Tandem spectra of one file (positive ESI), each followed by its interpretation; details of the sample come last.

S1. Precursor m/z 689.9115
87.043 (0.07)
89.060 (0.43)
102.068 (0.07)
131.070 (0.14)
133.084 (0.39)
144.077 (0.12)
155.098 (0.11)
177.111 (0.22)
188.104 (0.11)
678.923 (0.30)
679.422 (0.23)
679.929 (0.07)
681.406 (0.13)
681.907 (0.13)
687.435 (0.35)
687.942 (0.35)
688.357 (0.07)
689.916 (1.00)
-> Fragments with one fitting formula: 89.060 C4H9O2+, 87.043 C4H7O2+. Elutes at 220 s.

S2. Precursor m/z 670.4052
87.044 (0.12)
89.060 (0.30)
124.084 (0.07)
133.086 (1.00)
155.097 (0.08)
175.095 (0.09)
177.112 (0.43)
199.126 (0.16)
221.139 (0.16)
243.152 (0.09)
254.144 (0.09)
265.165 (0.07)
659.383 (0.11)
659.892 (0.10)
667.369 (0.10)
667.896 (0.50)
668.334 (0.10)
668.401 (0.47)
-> Tentative composition C31H60NO14+. A better scan would help confirm this. Estimated probability 0.71. Elutes at 220 s.
Fragment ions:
- 265.165 C12H25O6+
- 221.139 C10H21O5+
- 177.112 C8H17O4+
- 175.095 C8H15O4+
- 133.086 C6H13O3+
- 89.060 C4H9O2+
- 87.044 C4H7O2+

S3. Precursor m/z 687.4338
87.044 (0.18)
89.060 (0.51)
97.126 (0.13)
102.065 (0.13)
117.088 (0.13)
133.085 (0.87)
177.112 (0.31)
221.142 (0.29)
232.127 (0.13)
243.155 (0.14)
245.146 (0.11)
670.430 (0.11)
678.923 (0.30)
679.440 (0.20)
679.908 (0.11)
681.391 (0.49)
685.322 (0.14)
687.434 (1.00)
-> Fragments with one fitting formula: 102.065 C3H8N3O+, 89.060 C4H9O2+, 87.044 C4H7O2+. Elutes at 221 s.

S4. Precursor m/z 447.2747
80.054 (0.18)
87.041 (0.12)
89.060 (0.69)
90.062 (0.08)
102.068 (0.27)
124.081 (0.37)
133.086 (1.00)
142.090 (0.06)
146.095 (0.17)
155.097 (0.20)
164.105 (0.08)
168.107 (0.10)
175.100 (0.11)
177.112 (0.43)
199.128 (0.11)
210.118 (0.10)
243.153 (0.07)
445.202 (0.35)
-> Tentative composition C26H39O6+. A better scan would help confirm this. Estimated probability 0.76. Elutes at 221 s.

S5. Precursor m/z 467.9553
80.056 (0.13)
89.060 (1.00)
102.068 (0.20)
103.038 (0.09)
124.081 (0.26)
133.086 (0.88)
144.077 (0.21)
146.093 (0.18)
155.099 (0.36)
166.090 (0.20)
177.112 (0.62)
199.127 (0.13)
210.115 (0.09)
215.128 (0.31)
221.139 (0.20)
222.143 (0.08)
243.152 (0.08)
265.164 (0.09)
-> Fragments with one fitting formula: 133.086 C6H13O3+, 103.038 C4H7O3+, 89.060 C4H9O2+. Elutes at 222 s.

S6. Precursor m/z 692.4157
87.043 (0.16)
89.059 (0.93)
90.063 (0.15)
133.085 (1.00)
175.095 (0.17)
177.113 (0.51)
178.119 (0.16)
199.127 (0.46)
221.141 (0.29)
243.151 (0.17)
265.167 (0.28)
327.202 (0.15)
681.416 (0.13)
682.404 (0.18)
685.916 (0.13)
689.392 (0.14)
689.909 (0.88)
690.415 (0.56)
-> Fragments with one fitting formula: 89.059 C4H9O2+, 87.043 C4H7O2+. Elutes at 222 s.

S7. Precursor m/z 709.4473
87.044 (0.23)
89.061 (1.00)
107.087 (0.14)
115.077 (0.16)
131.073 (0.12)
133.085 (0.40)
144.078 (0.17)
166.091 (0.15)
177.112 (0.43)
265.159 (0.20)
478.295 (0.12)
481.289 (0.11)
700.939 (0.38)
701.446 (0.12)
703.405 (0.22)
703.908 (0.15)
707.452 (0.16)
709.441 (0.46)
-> Tentative composition C34H65N2O13+. Another ion of the same compound would help confirm this. Estimated probability 0.78. Elutes at 223 s.
Fragment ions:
- 709.441 C34H65N2O13+ (precursor)
- 265.159 C19H21O+
- 177.112 C8H17O4+
- 133.085 C6H13O3+
- 131.073 C9H9N+•
- 89.061 C4H9O2+
- 87.044 C4H7O2+

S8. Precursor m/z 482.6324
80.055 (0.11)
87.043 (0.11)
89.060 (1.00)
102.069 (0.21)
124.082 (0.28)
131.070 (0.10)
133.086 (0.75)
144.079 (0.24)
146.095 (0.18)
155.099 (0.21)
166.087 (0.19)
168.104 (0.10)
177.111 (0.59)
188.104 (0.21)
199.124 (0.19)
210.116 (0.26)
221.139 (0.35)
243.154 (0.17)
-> Fragments with one fitting formula: 131.070 C6H11O3+, 89.060 C4H9O2+, 87.043 C4H7O2+. Elutes at 224 s.

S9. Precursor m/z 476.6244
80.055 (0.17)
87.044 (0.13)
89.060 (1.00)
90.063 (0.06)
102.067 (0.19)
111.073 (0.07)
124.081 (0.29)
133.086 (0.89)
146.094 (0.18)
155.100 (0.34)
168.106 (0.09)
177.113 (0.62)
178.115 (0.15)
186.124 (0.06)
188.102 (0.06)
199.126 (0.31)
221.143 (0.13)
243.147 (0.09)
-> Fragments with one fitting formula: 89.060 C4H9O2+, 87.044 C4H7O2+. Elutes at 224 s.

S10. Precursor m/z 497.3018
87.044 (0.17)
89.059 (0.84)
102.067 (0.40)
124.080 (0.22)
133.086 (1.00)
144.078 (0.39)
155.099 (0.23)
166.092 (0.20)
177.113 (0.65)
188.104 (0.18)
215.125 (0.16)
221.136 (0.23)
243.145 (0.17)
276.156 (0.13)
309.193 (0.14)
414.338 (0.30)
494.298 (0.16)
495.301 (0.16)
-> Fragments with one fitting formula: 133.086 C6H13O3+, 89.059 C4H9O2+, 87.044 C4H7O2+. Elutes at 225 s.

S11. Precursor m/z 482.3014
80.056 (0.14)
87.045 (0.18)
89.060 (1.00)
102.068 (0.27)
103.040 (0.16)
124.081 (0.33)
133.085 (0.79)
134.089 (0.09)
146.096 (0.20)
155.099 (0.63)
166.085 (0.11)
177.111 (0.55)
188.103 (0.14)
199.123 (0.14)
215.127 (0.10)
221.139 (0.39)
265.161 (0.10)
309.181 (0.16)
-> Fragments with one fitting formula: 146.096 C10H12N+, 89.060 C4H9O2+, 87.045 C4H7O2+. Elutes at 225 s.

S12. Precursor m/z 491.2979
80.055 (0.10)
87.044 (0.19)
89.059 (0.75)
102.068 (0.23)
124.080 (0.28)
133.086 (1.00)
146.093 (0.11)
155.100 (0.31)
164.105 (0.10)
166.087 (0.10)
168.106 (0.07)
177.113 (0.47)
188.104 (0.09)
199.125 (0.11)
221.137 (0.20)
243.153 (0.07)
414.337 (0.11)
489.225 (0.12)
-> Tentative composition C28H43O7+. Another ion of the same compound would help confirm this. Estimated probability 0.60. Elutes at 225 s.
Fragment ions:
- 87.044 C4H7O2+

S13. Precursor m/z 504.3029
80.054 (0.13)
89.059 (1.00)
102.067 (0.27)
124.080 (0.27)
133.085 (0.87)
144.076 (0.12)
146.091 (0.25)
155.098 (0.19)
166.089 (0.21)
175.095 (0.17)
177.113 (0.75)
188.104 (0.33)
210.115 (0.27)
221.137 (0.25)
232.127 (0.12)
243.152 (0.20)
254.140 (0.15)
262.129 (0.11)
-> Tentative composition C21H46NO12+. A better scan would help confirm this. Estimated probability 0.78. Elutes at 226 s.
Fragment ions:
- 262.129 C11H20NO6+
- 221.137 C10H21O5+
- 177.113 C8H17O4+
- 133.085 C6H13O3+
- 89.059 C4H9O2+

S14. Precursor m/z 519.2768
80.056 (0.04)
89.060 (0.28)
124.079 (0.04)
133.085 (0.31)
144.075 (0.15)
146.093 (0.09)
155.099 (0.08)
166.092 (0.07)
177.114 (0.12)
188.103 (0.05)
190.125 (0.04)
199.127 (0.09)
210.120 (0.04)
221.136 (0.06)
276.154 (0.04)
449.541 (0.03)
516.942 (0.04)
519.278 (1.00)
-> Tentative composition C25H43O11+. A better scan would help confirm this. Elutes at 226 s.

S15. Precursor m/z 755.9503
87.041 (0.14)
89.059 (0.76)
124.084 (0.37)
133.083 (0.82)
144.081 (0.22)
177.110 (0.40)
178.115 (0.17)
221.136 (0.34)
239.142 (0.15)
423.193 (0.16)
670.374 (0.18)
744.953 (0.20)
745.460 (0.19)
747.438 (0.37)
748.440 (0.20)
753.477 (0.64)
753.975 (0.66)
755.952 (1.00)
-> Fragments with one fitting formula: 144.081 C10H10N+, 89.059 C4H9O2+. Elutes at 226 s.

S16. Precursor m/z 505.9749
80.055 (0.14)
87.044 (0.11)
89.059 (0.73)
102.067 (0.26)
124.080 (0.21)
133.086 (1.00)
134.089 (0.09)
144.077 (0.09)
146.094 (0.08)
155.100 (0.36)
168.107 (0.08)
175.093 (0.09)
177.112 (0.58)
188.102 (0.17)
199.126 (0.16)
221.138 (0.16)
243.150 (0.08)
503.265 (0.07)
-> Fragments with one fitting formula: 89.059 C4H9O2+, 87.044 C4H7O2+. Elutes at 226 s.

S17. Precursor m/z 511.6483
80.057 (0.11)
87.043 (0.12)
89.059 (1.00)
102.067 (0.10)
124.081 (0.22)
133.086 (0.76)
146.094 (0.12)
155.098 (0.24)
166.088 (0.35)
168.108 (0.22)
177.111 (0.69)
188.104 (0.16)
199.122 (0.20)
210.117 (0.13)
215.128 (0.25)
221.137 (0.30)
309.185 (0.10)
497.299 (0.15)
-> Fragments with one fitting formula: 133.086 C6H13O3+, 89.059 C4H9O2+. Elutes at 227 s.

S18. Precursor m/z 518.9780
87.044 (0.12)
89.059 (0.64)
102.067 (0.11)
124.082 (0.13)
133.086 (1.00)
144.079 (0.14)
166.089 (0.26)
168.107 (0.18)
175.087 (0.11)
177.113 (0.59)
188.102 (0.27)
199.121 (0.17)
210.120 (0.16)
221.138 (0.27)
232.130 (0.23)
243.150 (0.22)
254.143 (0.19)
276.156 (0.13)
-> Fragments with one fitting formula: 89.059 C4H9O2+, 87.044 C4H7O2+. Elutes at 227 s.

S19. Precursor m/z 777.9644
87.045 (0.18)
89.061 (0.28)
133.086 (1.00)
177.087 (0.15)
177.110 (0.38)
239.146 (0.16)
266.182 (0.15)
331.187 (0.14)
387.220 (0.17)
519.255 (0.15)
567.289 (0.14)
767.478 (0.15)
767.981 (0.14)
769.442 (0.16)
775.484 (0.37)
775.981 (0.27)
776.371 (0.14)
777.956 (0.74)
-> Unknown. Elutes at 227 s.

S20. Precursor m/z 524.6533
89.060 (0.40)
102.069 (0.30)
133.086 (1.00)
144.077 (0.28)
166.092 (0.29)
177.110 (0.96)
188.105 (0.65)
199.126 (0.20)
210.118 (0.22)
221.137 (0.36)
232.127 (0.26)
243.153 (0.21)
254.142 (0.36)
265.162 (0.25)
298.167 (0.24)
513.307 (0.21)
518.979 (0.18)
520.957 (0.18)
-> Fragments with one fitting formula: 133.086 C6H13O3+, 89.060 C4H9O2+. Elutes at 227 s.

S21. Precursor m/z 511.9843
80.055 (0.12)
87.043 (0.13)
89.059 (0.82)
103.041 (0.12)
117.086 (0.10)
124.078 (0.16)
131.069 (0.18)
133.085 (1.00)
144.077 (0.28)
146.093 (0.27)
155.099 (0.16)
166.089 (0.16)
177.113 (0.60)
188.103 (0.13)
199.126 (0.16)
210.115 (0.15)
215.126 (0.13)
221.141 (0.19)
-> Fragments with one fitting formula: 89.059 C4H9O2+, 87.043 C4H7O2+. Elutes at 227 s.

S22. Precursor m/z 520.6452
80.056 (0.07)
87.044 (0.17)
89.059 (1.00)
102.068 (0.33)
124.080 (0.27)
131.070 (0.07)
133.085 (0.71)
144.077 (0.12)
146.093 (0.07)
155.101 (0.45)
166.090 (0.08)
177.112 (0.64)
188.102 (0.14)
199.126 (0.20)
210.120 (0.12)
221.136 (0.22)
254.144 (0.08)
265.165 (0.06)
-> Fragments with one fitting formula: 89.059 C4H9O2+, 87.044 C4H7O2+. Elutes at 227 s.

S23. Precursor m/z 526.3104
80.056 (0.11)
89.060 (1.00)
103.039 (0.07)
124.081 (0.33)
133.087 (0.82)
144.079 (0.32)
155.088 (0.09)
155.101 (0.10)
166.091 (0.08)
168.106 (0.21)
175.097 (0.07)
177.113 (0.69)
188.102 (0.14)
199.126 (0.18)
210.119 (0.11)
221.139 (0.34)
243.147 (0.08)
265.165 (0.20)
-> Fragments with one fitting formula: 133.087 C6H13O3+, 103.039 C4H7O3+, 89.060 C4H9O2+. Elutes at 228 s.

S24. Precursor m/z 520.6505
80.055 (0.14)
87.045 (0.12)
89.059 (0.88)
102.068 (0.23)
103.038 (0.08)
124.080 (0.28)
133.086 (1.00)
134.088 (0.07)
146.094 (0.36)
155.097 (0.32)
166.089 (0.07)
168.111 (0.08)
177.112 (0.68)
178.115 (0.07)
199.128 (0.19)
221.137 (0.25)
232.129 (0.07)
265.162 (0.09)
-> Fragments with one fitting formula: 133.086 C6H13O3+, 103.038 C4H7O3+, 89.059 C4H9O2+. Elutes at 228 s.

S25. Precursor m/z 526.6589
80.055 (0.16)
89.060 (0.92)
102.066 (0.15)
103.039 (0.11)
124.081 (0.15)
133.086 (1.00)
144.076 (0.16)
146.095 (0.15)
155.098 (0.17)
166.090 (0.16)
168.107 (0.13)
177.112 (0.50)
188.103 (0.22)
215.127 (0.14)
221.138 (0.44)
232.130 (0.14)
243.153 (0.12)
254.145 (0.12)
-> Fragments with one fitting formula: 133.086 C6H13O3+, 103.039 C4H7O3+, 89.060 C4H9O2+. Elutes at 228 s.

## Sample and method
Organism: Homo sapiens
Mass spectrometer: maXis impact HD
Sample: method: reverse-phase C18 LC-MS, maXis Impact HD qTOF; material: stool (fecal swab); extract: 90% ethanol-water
Data set: American Gut Phase 1 - Metabolomics
